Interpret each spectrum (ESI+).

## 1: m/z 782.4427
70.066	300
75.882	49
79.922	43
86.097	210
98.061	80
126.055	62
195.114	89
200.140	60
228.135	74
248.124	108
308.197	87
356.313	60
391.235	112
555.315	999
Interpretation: Tentatively CCC(C)C(NC(=O)C(N)CC(N)=O)C(=O)N1CCCC1C(=O)N1CCCC1C(=O)NC(CC(C)C)C(=O)NC(C(=O)NC(CCC(N)=O)C(=O)O)C(C)O or a related isomer (C35H59N9O11, [M+H]+). Class: Polypeptides. tR 6.7 min.

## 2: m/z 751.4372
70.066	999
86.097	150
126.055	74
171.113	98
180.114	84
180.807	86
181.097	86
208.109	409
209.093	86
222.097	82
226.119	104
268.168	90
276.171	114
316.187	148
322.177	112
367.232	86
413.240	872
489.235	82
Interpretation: Ion C35H59N8O10+, likely [M+H]+ of C35H58N8O10; structure open. Class: Polypeptides. tR 6.6 min.

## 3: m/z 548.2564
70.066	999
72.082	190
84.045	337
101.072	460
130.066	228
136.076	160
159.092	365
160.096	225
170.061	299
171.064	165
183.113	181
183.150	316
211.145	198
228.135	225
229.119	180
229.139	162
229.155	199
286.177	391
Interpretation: Small ions: 159.092 C10H11N2+, 136.076 C8H10NO+, 130.066 C9H8N+, 101.072 C4H9N2O+, 84.045 C4H6NO+. Possible markers: 159.092 (tryptophan immonium), 136.076 (tyrosine immonium), 130.066 (indole methylene). tR 6.5 min.

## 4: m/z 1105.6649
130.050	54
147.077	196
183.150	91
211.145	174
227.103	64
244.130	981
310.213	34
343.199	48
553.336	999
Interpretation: The ion is C52H89N12O14+. tR 6.4 min.

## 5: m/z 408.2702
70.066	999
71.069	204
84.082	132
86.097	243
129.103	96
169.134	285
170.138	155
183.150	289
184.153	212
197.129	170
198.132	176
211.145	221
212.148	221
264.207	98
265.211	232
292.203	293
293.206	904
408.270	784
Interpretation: Small ions: 169.134 C9H17N2O+, 129.103 C6H13N2O+, 86.097 C5H12N+, 84.082 C5H10N+. Possible markers: 86.097 (leucine or isoleucine immonium). tR 6.4 min.

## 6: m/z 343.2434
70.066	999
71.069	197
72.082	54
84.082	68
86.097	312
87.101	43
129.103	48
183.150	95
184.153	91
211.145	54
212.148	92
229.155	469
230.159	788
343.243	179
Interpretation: Likely diprotin A, CCC(C)C(N)C(=O)N1CCCC1C(=O)NC(C(=O)O)C(C)CC or a close isomer (C17H31N3O4, [M+H]+). Class: Carboxylic acids and derivatives. What was isolated is the M+1 isotope of that ion. tR 6.7 min.

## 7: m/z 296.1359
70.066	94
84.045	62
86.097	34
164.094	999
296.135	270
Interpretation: [M+H]+ of C12H17N5O4; best candidate, uncertain: N6,N6-Dimethyladenosine, CN(C)c1ncnc2c1ncn2C1OC(CO)C(O)C1O. Class: Purine nucleosides. tR 6.3 min.
Ranked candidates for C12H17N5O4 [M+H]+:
- N6,N6-Dimethyladenosine, CN(C)c1ncnc2c1ncn2C1OC(CO)C(O)C1O (57%)
- not listed (43%)

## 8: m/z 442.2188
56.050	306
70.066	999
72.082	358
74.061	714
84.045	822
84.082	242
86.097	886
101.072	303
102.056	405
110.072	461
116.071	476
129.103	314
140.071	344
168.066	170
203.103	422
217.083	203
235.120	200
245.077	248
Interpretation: Small ions: 140.071 C7H10NO2+, 129.103 C6H13N2O+, 116.071 C5H10NO2+, 110.072 C5H8N3+, 102.056 C4H8NO2+, 101.072 C4H9N2O+, 86.097 C5H12N+, 84.045 C4H6NO+. Possible markers: 110.072 (histidine immonium), 86.097 (leucine or isoleucine immonium), 84.045 (glutamate or glutamine fragment). tR 6.5 min.

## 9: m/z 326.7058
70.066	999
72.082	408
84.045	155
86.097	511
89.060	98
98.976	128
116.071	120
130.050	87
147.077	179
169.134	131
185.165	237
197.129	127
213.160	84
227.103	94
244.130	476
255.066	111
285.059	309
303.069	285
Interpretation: Small ions: 116.071 C5H10NO2+, 89.060 C4H9O2+, 86.097 C5H12N+, 84.045 C4H6NO+. Possible markers: 86.097 (leucine or isoleucine immonium), 84.045 (glutamate or glutamine fragment). tR 6.2 min.

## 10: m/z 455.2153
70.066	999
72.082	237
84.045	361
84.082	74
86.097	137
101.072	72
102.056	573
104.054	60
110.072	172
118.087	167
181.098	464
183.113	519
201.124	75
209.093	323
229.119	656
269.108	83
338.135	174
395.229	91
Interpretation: Ion C20H31N4O8+, likely [M+H]+ of C20H30N4O8; structure open. Class: Polypeptides. tR 6.6 min.
Ranked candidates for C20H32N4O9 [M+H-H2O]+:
- CC(C)C(NC(=O)C(CCC(=O)O)NC(=O)C1CCCN1C(=O)C(N)CCC(=O)O)C(=O)O (in silico) (10%)
- not listed (90%)

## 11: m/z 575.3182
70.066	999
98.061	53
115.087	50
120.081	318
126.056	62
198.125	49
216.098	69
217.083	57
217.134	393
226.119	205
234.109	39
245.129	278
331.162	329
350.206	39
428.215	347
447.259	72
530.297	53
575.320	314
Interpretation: Ion C26H44N6NaO7+, likely [M+Na]+ of C26H44N6O7; structure open. A better scan would help confirm this. tR 6.3 min.
Ranked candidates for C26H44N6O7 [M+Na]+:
- CC(C)CC(N)C(=O)N1CCCC1C(=O)NC(C(=O)N1CCCC1C(=O)NC(CCC(N)=O)C(=O)O)C(C)C (27%)
- CCC(C)C(N)C(=O)N1CCCC1C(=O)NC(C(=O)N1CCCC1C(=O)NC(CCC(N)=O)C(=O)O)C(C)C (in silico) (5%)
- not listed (68%)

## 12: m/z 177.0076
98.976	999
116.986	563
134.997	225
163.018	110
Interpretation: Likely calcium adduct ion: CaC4H9O5+. tR 6.5 min.

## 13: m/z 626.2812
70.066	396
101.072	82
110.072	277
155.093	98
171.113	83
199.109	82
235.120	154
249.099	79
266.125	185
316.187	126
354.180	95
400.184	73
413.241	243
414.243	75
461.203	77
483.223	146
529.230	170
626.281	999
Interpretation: Best ion formula, uncertain: C29H41N5NaO9+. A better scan would help confirm this. tR 6.4 min.
Ranked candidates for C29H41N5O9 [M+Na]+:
- beta-casochemotide-1, CC(C)C(NC(=O)C1CCCN1C(=O)C(N)Cc1ccc(O)cc1)C(=O)NC(CCC(=O)O)C(=O)N1CCCC1C(=O)O (12%)
- not listed (88%)

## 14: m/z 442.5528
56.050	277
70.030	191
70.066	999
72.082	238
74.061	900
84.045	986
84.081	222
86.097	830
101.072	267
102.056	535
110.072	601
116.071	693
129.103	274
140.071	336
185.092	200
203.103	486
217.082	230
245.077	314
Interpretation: Small ions: 140.071 C7H10NO2+, 129.103 C6H13N2O+, 116.071 C5H10NO2+, 110.072 C5H8N3+, 102.056 C4H8NO2+, 101.072 C4H9N2O+, 86.097 C5H12N+, 84.045 C4H6NO+. Possible markers: 110.072 (histidine immonium), 86.097 (leucine or isoleucine immonium), 84.045 (glutamate or glutamine fragment). tR 6.5 min.

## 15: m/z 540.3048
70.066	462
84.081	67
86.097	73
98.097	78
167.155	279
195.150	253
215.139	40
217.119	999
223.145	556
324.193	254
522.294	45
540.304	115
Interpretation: Best ion formula, uncertain: C25H42N5O8+. Another ion of the same compound would help confirm this. tR 6.7 min.

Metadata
Source: Pseudomonas putida
Instrument: Q Exactive
Preparation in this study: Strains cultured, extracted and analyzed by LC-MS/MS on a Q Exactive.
Strain: 16YSM-E48
Project: Tiny Earth JGI strains Batch 1
Tags: Tiny Earth, JGI, Antibiotic Discovery
MassIVE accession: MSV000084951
